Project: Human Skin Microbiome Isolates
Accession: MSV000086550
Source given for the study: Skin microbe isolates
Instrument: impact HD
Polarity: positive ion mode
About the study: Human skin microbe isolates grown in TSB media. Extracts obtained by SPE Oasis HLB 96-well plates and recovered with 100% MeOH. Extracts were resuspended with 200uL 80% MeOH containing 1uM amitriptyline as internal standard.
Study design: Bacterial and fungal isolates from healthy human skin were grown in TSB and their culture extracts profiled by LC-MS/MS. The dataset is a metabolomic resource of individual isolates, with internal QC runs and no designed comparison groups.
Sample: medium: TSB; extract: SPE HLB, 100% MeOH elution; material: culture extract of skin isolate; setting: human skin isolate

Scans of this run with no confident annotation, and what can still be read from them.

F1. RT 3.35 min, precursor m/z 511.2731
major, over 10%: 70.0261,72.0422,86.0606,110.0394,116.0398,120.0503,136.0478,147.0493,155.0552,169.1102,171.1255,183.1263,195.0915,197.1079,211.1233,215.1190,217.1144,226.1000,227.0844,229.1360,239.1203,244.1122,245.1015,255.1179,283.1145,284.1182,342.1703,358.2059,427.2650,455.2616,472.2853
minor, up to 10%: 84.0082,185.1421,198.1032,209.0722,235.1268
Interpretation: Fragments with one fitting formula: 86.0606 C4H8NO+, 84.0082 C3H2NO2+.

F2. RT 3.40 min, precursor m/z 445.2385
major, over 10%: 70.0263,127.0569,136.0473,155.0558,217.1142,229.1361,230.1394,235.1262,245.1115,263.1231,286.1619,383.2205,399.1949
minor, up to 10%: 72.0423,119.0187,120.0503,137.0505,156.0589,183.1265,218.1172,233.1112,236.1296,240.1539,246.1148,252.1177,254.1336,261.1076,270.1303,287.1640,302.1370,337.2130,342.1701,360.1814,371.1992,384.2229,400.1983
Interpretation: Reads as magnesium adduct ion (MgC17H38N2O8Na+).

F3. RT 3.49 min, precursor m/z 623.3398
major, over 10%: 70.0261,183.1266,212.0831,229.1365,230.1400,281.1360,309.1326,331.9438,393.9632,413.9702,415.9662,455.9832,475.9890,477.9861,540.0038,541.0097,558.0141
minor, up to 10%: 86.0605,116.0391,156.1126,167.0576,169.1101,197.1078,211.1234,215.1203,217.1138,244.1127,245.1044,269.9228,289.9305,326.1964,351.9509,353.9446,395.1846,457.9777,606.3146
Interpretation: Fragments with one fitting formula: 156.1126 C7H14N3O+, 86.0605 C4H8NO+.

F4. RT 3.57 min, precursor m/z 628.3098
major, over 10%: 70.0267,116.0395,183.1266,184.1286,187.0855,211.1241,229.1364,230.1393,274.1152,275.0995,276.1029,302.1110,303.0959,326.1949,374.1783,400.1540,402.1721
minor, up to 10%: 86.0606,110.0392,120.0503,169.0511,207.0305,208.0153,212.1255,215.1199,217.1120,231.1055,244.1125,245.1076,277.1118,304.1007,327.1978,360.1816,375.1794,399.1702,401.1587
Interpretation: Fragments with one fitting formula: 169.0511 C9H5N4+, 86.0606 C4H8NO+.

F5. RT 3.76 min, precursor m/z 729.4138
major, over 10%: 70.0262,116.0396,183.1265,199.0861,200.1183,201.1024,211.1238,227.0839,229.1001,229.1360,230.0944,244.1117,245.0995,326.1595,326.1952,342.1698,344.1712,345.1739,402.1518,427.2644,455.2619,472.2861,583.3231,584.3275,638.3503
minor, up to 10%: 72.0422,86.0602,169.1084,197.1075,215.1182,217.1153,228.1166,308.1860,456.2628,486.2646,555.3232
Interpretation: Precursor loses C3H9NO2 to 638.3503. Fragments with one fitting formula: 169.1084 C7H13N4O+, 86.0602 C4H8NO+.

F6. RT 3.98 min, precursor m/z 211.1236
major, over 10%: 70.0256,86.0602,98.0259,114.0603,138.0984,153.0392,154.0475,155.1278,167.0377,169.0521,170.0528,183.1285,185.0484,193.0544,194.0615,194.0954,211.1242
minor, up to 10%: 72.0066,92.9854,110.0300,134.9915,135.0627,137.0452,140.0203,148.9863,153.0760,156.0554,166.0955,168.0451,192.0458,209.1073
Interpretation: Precursor loses CO to 183.1285.

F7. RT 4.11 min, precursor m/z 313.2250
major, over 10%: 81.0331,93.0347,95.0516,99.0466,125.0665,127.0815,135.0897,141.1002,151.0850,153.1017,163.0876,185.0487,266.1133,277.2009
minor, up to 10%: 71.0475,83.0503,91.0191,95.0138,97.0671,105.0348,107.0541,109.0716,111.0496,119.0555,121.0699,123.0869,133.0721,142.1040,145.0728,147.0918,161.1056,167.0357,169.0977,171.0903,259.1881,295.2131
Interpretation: Fragments with one fitting formula: 169.0977 C8H13N2O2+, 147.0918 C9H11N2+, 81.0331 C5H5O+.

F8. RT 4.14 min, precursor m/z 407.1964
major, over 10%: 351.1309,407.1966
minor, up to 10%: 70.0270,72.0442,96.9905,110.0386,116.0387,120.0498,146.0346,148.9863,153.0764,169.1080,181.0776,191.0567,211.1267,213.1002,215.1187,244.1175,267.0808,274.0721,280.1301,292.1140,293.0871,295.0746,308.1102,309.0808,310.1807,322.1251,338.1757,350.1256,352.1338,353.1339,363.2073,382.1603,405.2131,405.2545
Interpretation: Fragments with one fitting formula: 169.1080 C7H13N4O+, 72.0442 C3H6NO+.
